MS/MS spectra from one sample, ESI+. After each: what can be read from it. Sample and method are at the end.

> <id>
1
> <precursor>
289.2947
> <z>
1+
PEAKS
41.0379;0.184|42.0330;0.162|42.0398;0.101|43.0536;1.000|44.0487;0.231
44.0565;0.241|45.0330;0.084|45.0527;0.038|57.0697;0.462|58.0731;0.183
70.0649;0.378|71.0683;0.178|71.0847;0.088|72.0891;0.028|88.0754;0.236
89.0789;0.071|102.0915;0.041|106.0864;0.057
Fragments with one fitting formula: 88.0754 C4H10NO+, 71.0847 C5H11+, 70.0649 C4H8N+, 57.0697 C4H9+, 45.0330 C2H5O+, 44.0487 C2H6N+, 43.0536 C3H7+, 42.0330 C2H4N+, 41.0379 C3H5+. Possible markers: 70.0649 (proline immonium). No confident formula. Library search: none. tR 1.7 min.

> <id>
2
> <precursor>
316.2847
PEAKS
43.0539;0.098 = C3H7+|44.0487;0.028|57.0693;0.375 = C4H9+|70.0646;0.079 = C4H8N+|71.0849;0.245 = C5H11+
85.1009;0.110 = C6H13+|88.0750;0.393 = C4H10NO+|106.0860;1.000 = C4H12NO2+|256.2634;0.106 = C16H34NO+ (loss of C2H4O2)|298.3101;0.032
316.2859;0.079 = C18H38NO3+ precursor
Ion C18H38NO3+, likely [M+H]+ of C18H37NO3; structure open. tR 1.7 min.
Structure candidates for C18H37NO3 [M+H]+, most likely first: N,N-bis(2-hydroxyethyl)tetradecanamide, CCCCCCCCCCCCCC(=O)N(CCO)CCO (0.25); none of these (0.75)

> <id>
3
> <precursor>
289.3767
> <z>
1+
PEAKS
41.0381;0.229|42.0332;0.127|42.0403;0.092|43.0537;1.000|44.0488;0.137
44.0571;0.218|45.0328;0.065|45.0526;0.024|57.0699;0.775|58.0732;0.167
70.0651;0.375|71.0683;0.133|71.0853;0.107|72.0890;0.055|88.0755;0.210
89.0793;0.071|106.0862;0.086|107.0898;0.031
Fragments with one fitting formula: 88.0755 C4H10NO+, 71.0853 C5H11+, 70.0651 C4H8N+, 57.0699 C4H9+, 45.0328 C2H5O+, 44.0488 C2H6N+, 43.0537 C3H7+, 42.0332 C2H4N+, 41.0381 C3H5+. Possible markers: 70.0651 (proline immonium). No confident formula. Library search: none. tR 1.6 min.

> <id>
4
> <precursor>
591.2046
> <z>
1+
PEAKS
149.1301;0.008|171.1004;0.015 = C9H15O3+|335.2544;0.031|385.1616;0.251|385.2822;0.007
386.1628;0.017|493.3567;0.011|526.6520;0.027|527.9893;0.021|538.3298;0.009
547.2150;0.335 = C26H36NaO11+ (loss of CO2)|547.3304;0.009|547.5644;0.008|548.2136;0.012|571.2612;0.018
571.3066;0.007|573.4835;0.040|588.4642;0.008|591.2041;1.000 = C27H36NaO13+ precursor
Ion C27H36NaO13+, likely [M+Na]+ of C27H36O13; structure open. Another ion of the same compound would help confirm this. tR 1.6 min.

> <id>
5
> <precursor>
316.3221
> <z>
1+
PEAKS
43.0539;0.068 = C3H7+|44.0490;0.010|57.0694;0.237 = C4H9+|70.0648;0.042 = C4H8N+|71.0855;0.128 = C5H11+
74.0599;0.056 = C3H8NO+|85.1009;0.067 = C6H13+|88.0752;0.310 = C4H10NO+|106.0860;0.478 = C4H12NO2+|134.0804;0.037
256.2632;0.381 = C16H34NO+ (loss of C3H8O)|257.2668;0.013|316.3208;1.000 = C19H42NO2+ precursor
Ion C19H42NO2+, likely [M+H]+ of C19H41NO2; structure open. Likely class: Organonitrogen compounds. tR 1.7 min.
Structure candidates for C19H41NO2 [M+H]+, most likely first: 2-[2-hydroxyethyl(pentadecyl)amino]ethanol, CCCCCCCCCCCCCCCN(CCO)CCO (0.30); none of these (0.70)

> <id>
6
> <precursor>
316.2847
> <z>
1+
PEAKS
41.0381;0.142 = C3H5+|42.0330;0.033|43.0535;0.728 = C3H7+|44.0489;0.094 = C2H6N+|45.0331;0.085 = C2H5O+
56.0492;0.205 = C3H6N+|57.0697;0.510 = C4H9+|70.0647;0.149 = C4H8N+|71.0854;0.121 = C5H11+|74.0596;0.451 = C3H8NO+
74.1032;0.020|88.0752;1.000 = C4H10NO+|106.0862;0.035
Ion C18H38NO3+, likely [M+H]+ of C18H37NO3; structure open. tR 1.7 min.

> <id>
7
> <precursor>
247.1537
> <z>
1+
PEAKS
41.0381;0.198 = C3H5+|44.0256;0.036|45.0326;0.073 = C2H5O+|55.0170;1.000 = C3H3O+|59.0483;0.544 = C3H7O+
113.0594;0.034
Ion C12H23O5+, likely [M+H]+ of C12H22O5; structure open. A better scan would help confirm this. tR 1.6 min.

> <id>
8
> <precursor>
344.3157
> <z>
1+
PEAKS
41.0380;0.063 = C3H5+|43.0537;0.620 = C3H7+|44.0488;0.106 = C2H6N+|45.0329;0.078 = C2H5O+|55.0536;0.022
56.0492;0.298 = C3H6N+|57.0695;0.617 = C4H9+|71.0855;0.222 = C5H11+|74.0599;0.925 = C3H8NO+|74.1023;0.032
84.9586;0.024|88.0755;1.000 = C4H10NO+|88.1113;0.033|89.0799;0.021|134.0811;0.029
Ion C20H42NO3+, likely [M+H]+ of C20H41NO3; structure open. tR 1.8 min.

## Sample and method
Organism: Thapsia garganica
Preparation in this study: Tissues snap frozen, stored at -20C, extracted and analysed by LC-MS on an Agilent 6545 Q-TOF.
Data set: Thapsia Chemical Defense
MassIVE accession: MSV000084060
